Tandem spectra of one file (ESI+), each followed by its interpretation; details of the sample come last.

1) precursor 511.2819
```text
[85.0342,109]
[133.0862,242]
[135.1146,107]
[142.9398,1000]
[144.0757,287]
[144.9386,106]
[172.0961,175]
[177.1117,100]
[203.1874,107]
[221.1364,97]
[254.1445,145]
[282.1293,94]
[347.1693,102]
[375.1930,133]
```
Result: Small ions: 144.0757 C5H10N3O2+, 133.0862 C6H13O3+. It comes off at 574 s.

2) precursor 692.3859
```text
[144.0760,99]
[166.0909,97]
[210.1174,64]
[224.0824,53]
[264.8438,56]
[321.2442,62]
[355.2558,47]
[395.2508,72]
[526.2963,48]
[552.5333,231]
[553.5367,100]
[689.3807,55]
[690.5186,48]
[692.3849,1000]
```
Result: Small ions: 144.0760 C5H10N3O2+. It comes off at 578 s.

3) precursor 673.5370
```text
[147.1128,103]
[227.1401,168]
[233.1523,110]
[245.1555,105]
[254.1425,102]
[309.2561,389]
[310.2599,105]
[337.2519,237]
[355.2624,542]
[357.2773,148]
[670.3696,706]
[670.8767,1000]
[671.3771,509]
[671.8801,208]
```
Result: Best ion formula, uncertain: C42H73O6+. Some main peaks are unassigned, so the spectrum may be mixed. It comes off at 582 s.

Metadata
Species: Homo sapiens
Mass spectrometer: maXis (Bruker Daltonics maXis series)
Preparation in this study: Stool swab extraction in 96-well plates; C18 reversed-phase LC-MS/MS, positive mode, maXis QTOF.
Dose: dilution factor 2
Material: human stool
Dataset: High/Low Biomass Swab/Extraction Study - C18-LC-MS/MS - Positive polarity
Keywords: HighBiomass, LowBiomass
Accession: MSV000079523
